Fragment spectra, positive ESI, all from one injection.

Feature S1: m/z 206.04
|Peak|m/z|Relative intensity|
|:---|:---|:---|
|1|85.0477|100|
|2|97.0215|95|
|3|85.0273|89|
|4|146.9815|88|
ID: Reads as inorganic or metal-containing ion. A better scan would help confirm this. Confidence 0.78. RT 65 s.

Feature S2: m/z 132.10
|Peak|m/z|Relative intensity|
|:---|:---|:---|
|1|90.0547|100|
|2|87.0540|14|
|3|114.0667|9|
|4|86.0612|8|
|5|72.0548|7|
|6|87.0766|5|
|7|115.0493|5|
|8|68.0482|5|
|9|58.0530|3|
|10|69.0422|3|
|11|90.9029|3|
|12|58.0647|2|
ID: By mass alone: 90.0547 C3H8NO2+. The spectrum may be mixed. RT 66 s.

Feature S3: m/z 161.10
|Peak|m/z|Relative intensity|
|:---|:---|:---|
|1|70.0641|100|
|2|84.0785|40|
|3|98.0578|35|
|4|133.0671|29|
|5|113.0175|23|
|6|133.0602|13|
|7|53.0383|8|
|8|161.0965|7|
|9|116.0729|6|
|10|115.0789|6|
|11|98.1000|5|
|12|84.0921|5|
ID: Reads as inorganic or metal-containing ion. A better scan would help confirm this. Confidence 0.78. RT 66 s.

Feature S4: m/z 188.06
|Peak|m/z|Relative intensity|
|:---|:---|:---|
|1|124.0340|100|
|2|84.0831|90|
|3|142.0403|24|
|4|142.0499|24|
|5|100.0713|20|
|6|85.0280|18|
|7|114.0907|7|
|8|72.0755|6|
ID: Reads as inorganic or metal-containing ion. A better scan would help confirm this. Confidence 0.78. RT 65 s.

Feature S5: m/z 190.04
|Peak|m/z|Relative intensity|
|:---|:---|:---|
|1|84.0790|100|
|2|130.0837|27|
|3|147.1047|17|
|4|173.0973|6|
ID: Reads as inorganic or metal-containing ion. A better scan would help confirm this. Confidence 0.78. RT 65 s.

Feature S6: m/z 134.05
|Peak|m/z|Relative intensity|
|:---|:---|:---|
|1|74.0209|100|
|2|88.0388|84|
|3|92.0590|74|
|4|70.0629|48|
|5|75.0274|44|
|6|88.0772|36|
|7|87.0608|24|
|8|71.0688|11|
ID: Reads as inorganic or metal-containing ion. A better scan would help confirm this. Confidence 0.78. RT 65 s.

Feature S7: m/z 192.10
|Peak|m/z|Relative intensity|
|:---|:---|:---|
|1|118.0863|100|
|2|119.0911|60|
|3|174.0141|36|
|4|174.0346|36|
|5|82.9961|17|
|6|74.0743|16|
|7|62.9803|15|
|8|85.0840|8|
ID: Reads as inorganic or metal-containing ion. A better scan would help confirm this. Confidence 0.78. RT 66 s.

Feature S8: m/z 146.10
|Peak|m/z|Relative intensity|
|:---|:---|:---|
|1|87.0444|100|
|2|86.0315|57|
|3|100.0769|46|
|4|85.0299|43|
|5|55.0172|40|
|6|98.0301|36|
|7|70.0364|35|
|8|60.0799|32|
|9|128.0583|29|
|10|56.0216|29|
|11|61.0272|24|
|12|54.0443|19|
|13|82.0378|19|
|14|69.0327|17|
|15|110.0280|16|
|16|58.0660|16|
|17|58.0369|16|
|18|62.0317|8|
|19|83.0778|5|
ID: Reads as inorganic or metal-containing ion. A better scan would help confirm this. Confidence 0.78. RT 66 s.

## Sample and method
Sample origin: Mus musculus
MS platform: ABI Sciex 5600 TripleTOF
Study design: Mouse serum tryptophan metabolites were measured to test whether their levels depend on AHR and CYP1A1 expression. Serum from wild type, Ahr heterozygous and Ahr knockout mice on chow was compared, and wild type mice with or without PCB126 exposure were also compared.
Treatment: none (chow diet)
Material: serum
Genotype: wild type
This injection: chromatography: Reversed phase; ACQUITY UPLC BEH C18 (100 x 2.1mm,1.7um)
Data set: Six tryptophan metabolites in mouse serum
